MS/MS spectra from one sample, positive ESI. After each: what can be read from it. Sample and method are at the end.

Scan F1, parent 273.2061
strong (>30%): 121.1013 [C9H13+ (loss of C6H16O4)] 147.1170 [C11H15+ (loss of C4H14O4)] 153.1276 [C10H17O+ (loss of C5H12O3)] 163.1119 181.1225 187.1484 [C14H19+ (loss of CH10O4)] 191.1068 209.1175 223.1695 [C14H23O2+ (loss of CH6O2)] 227.1281
Assignment: C15H29O4+; most likely C15H28O4 as [M+H]+. No structure assigned. tR 18.0 min.

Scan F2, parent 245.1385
strong (>30%): 97.1013 [C7H13+ (loss of C5H8O5)] 107.0856 [C8H11+ (loss of C4H10O5)] 125.0963 [C8H13O+ (loss of C4H8O4)] 135.0806 [C9H11O+ (loss of C3H10O4)] 153.0912 [C9H13O2+ (loss of C3H8O3)] 171.1017 [C9H15O3+ (loss of C3H6O2)] 181.0862 [C10H13O3+ (loss of C2H8O2)] 203.1280 [C10H19O4+ (loss of C2H2O)] 231.1230 [C11H19O5+ (loss of CH2)]
medium (5-30%): 185.1174 [C10H17O3+ (loss of C2H4O2)]
Assignment: C12H21O5+; most likely C12H20O5 as [M+H]+. No structure assigned. tR 18.0 min.
Ranked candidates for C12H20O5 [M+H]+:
0.19 COC(=O)CCCCCCCC(=O)C(=O)OC (in silico)
0.81 none of these

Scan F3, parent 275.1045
strong (>30%): 157.0417 [C9H10K+ (loss of C5H10O3)] 179.0704 [C10H11O3+ (loss of C4H9K)] 183.0573 [C11H12K+ (loss of C3H8O3)] 217.0628 [C11H14KO2+ (loss of C3H6O)] 229.1337
medium (5-30%): 119.0856 [C9H11+ (loss of C5H9KO3)] 166.0945 191.1067 [C12H15O2+ (loss of C2H5KO)] 193.1131 227.1281
Assignment: C14H20KO3+; most likely C14H20O3 as [M+K]+. No structure assigned. Another ion of the same compound would help confirm this. tR 18.0 min.

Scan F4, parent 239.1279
strong (>30%): 109.0285 [C6H5O2+ (loss of C7H14O2)] 119.0857 [C9H11+ (loss of C4H8O4)] 161.0961 [C11H13O+ (loss of C2H6O3)] 161.1326 [C12H17+ (loss of CH2O4)] 179.1068 [C11H15O2+ (loss of C2H4O2)] 179.1431 189.0911 [C12H13O2+ (loss of CH6O2)] 207.1018 [C12H15O3+ (loss of CH4O)] 207.1382 225.1123 [C12H17O4+ (loss of CH2)]
Assignment: C13H19O4+; most likely C13H18O4 as [M+H]+. No structure assigned. tR 18.1 min.

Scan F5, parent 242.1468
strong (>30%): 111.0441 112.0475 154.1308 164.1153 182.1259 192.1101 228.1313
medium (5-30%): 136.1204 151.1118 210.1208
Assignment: Ion formula probably C13H21O4+. The selected precursor is its M+1 isotope peak. tR 18.1 min.

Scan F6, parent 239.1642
strong (>30%): 105.0700 [C8H9+ (loss of C6H14O3)] 119.0856 [C9H11+ (loss of C5H12O3)] 147.0806 161.0963 [C11H13O+ (loss of C3H10O2)] 179.1068 [C11H15O2+ (loss of C3H8O)] 179.1432 [C12H19O+ (loss of C2H4O2)] 207.1018 207.1381 [C13H19O2+ (loss of CH4O)] 225.1124 239.1642 [C14H23O3+ (precursor)]
Assignment: C14H23O3+; most likely C14H22O3 as [M+H]+. No structure assigned. tR 18.1 min.

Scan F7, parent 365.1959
strong (>30%): 287.1644 [C18H23O3+ (loss of C2H6O3)] 333.1692 [C19H25O5+ (loss of CH4O)] 365.1941 [C20H29O6+ (precursor)]
medium (5-30%): 245.1178 [C15H17O3+ (loss of C5H12O3)] 255.1386 [C17H19O2+ (loss of C3H10O4)] 269.1540 [C18H21O2+ (loss of C2H8O4)] 273.1485 [C17H21O3+ (loss of C3H8O3)] 305.1377 [C17H21O5+ (loss of C3H8O)] 315.1584 [C19H23O4+ (loss of CH6O2)] 347.1849 [C20H27O5+ (loss of H2O)]
Assignment: C20H29O6+; most likely C20H28O6 as [M+H]+. No structure assigned. tR 18.1 min.

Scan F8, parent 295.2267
strong (>30%): 107.0856 [C8H11+ (loss of C10H20O3)] 121.1012 [C9H13+ (loss of C9H18O3)] 177.1639 [C13H21+ (loss of C5H10O3)] 221.0940
medium (5-30%): 93.0699 [C7H9+] 95.0856 [C7H11+] 149.0235 149.0963 [C10H13O+ (loss of C8H18O2)] 263.1284 263.1643
Assignment: C18H31O3+; most likely C18H30O3 as [M+H]+. No structure assigned. tR 18.2 min.

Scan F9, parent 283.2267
strong (>30%): 71.0856 [C5H11+] 95.0856 [C7H11+ (loss of C10H20O3)] 99.0805 [C6H11O+ (loss of C11H20O2)] 109.1012 [C8H13+ (loss of C9H18O3)] 121.1013 [C9H13+ (loss of C8H18O3)] 135.1169 [C10H15+ (loss of C7H16O3)] 149.0963 [C10H13O+ (loss of C7H18O2)] 205.1953 [C15H25+ (loss of C2H6O3)] 233.1900 [C16H25O+ (loss of CH6O2)] 251.2007 [C16H27O2+ (loss of CH4O)]
Assignment: C17H31O3+; most likely C17H30O3 as [M+H]+. No structure assigned. tR 18.2 min.

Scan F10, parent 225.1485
strong (>30%): 109.0285 [C6H5O2+ (loss of C7H16O)] 133.1013 [C10H13+ (loss of C3H8O3)] 147.1169 [C11H15+ (loss of C2H6O3)] 151.1118 [C10H15O+ (loss of C3H6O2)] 161.0962 [C11H13O+ (loss of C2H8O2)] 161.1325 [C12H17+ (loss of CH2O2 + H2O)] 189.0911 193.1225 [C12H17O2+ (loss of CH4O)] 207.1381 [C13H19O2+ (loss of H2O)] 225.1487 [C13H21O3+ (precursor)]
Assignment: C13H21O3+; most likely C13H20O3 as [M+H]+. No structure assigned. tR 18.2 min.

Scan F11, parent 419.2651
strong (>30%): 137.0459 [C5H5N4O+] 387.2391 [C21H31N4O3+ (loss of CH4O)] 419.2654 [C22H35N4O4+ (precursor)]
weak (<5%): 125.0962
Assignment: C22H35N4O4+; most likely C22H34N4O4 as [M+H]+. No structure assigned. tR 18.2 min.

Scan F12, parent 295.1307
strong (>30%): 149.0235 149.0963 [C10H13O+ (loss of C4H11KO3)] 177.0912 [C11H13O2+ (loss of C3H11KO2)] 221.0940 [C11H18KO2+ (loss of C3H6O2)] 245.0942 [C13H18KO2+ (loss of CH6O2)]
medium (5-30%): 121.1013 [C9H13+ (loss of C5H11KO4)] 131.0857 [C10H11+ (loss of C4H13KO4)] 185.0731 [C11H14K+ (loss of C3H10O4)] 209.1178 [C12H17O3+ (loss of C2H7KO)] 213.0677 [C12H14KO+ (loss of C2H10O3)]
Assignment: C14H24KO4+; most likely C14H24O4 as [M+K]+. No structure assigned. Another ion of the same compound would help confirm this. tR 18.3 min.

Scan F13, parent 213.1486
strong (>30%): 121.1012 [C9H13+ (loss of C3H8O3)] 135.1169 [C10H15+ (loss of C2H6O3)] 139.0391 181.0496 181.1224 [C11H17O2+ (loss of CH4O)]
medium (5-30%): 93.0700 [C7H9+ (loss of C5H12O3)] 107.0856 [C8H11+ (loss of C4H10O3)] 153.1275 [C10H17O+ (loss of C2H4O2)] 163.1119 [C11H15O+ (loss of CH6O2)] 195.1382 [C12H19O2+ (loss of H2O)]
Assignment: Composition C12H21O3+; not identified further. tR 18.3 min.

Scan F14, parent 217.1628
strong (>30%): 97.1013 [C7H13+ (loss of C5H12OS)] 125.0962 [C8H13O+ (loss of C4H12S)] 203.1279
medium (5-30%): 55.0546 [C4H7+ (loss of C8H18OS)] 83.0856 [C6H11+ (loss of C6H14OS)] 93.0699 [C7H9+ (loss of C5H16OS)] 107.0856 [C8H11+ (loss of C4H14OS)] 135.0806 153.0911 157.1224
Assignment: C12H25OS+; most likely C12H24OS as [M+H]+. No structure assigned. tR 18.3 min.

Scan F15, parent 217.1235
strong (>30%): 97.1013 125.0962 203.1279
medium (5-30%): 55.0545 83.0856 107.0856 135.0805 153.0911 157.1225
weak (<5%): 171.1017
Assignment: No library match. Formula: undetermined. Fragments with one fitting formula: 135.0805 C9H11O+, 125.0962 C8H13O+, 107.0856 C8H11+, 97.1013 C7H13+, 83.0856 C6H11+, 55.0545 C4H7+. tR 18.3 min.

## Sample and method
Listed for the study as a whole: Synechococcus, environmental samples
Mass spectrometer: Q Exactive HF
Preparation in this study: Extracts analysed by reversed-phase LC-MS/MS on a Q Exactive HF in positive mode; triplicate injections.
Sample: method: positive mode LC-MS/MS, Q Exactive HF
Dataset: DOM Interlab-LCMS 2021 - Lab24
Tags: InterLab Study, DOM
